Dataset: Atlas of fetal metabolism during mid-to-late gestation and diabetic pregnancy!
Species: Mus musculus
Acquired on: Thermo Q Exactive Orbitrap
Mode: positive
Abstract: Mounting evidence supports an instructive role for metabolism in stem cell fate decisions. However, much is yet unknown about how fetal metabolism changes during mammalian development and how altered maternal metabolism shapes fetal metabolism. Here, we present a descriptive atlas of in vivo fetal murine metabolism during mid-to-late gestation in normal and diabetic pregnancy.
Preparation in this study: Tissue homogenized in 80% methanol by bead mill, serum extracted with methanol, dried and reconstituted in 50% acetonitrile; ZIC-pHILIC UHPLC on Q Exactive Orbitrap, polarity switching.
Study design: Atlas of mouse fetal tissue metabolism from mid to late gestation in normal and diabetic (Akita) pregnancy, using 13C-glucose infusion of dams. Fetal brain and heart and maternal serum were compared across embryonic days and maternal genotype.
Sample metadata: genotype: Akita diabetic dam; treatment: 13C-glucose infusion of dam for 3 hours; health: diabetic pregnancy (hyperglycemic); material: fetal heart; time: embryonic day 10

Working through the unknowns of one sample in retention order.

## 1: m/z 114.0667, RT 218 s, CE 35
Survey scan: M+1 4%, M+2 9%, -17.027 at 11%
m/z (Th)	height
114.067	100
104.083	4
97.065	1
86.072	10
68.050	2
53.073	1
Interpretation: Ion C4H8N3O+, likely [M+H]+ of C4H7N3O; structure open. (p = 0.86).
Assigned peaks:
114.067 = C4H8N3O+ precursor
86.072 = C3H8N3+ (CO lost)
Ranked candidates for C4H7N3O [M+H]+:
Creatinine, Cn1cc(O)nc1N (23%)
not listed (77%)

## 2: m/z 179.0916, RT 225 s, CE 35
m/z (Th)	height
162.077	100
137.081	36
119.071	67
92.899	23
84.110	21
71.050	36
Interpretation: Best ion formula, uncertain: C7H15O5+. Some main peaks are unassigned, so the spectrum may be mixed. The spectrum may be mixed.

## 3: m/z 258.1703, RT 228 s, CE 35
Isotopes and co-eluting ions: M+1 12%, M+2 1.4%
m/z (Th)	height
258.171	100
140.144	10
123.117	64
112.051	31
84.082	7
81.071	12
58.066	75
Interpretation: Best ion formula, uncertain: C13H24NO4+. (p = 0.50).
Assigned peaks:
258.171 = C13H24NO4+ precursor
140.144 = C9H18N+
123.117 = C9H15+
84.082 = C5H10N+
81.071 = C6H9+
58.066 = C3H8N+
Ranked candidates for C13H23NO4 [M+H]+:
4-oxo-4-(2,2,6,6-tetramethylpiperidin-4-yl)oxybutanoic acid, CC1(C)CC(OC(=O)CCC(=O)O)CC(C)(C)N1 (43%)
not listed (57%)

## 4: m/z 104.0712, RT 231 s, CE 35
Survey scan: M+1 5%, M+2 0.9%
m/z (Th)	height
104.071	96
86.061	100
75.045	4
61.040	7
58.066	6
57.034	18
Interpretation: [M+H]+ of C4H9NO2; a weak lead is 3-aminoisobutanoic acid, CC(CN)C(=O)O or something close to it. (p = 0.70).
Assigned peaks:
104.071 = C4H10NO2+ precursor
86.061 = C4H8NO+ (H2O lost)
75.045 = C3H7O2+ (CH3N lost)
58.066 = C3H8N+ (CH2O2 lost)
57.034 = C3H5O+ (CH5NO lost)
Ranked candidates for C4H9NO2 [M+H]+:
3-aminoisobutanoic acid, CC(CN)C(=O)O (40%)
not listed (60%)

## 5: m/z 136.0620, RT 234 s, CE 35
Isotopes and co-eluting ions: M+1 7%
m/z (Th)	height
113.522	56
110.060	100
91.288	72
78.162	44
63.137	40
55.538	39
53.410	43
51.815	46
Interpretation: Best ion formula, uncertain: C5H6N5+. This scan alone may not settle the call. Some main peaks are unassigned, so the spectrum may be mixed.

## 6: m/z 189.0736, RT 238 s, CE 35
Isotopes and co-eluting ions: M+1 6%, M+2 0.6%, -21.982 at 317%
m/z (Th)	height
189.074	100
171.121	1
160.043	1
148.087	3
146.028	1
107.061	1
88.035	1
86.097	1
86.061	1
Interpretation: Fragments with one fitting formula: 86.061 C4H8NO+. Formula: undetermined. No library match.

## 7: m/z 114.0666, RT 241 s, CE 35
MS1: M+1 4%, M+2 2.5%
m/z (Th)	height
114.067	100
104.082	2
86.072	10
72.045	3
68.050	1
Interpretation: [M+H]+ of C4H7N3O, probably Creatinine, CN1CC(=O)NC1=N. (p = 0.71).
Assigned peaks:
114.067 = C4H8N3O+ precursor
86.072 = C3H8N3+ (CO lost)
72.045 = C3H6NO+ (CH2N2 lost)
Ranked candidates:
Creatinine, CN1CC(=O)NC1=N as [M+H]+ (71%)
Creatine, CN(CC(=O)O)C(=N)N as [M+H-H2O]+ (5%)
not listed (24%)

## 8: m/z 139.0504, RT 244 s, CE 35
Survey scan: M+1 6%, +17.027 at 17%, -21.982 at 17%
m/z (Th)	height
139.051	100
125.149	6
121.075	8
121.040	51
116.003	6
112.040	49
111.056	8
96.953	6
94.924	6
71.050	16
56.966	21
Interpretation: Ion C6H7N2O2+, likely [M+H]+ of C6H6N2O2; structure open. (p = 0.81).
Assigned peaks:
139.051 = C6H7N2O2+ precursor
121.040 = C6H5N2O+ (H2O lost)
112.040 = C5H6NO2+ (HCN lost)
111.056 = C5H7N2O+ (CO lost)
71.050 = C4H7O+ (C2N2O lost)
Ranked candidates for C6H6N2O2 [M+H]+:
2-aminonicotinic acid, Nc1ncccc1C(=O)O (25%)
5H-1,3-diazepine-6-carboxylic acid, O=C(O)C1=CN=CN=CC1 (5%)
not listed (70%)
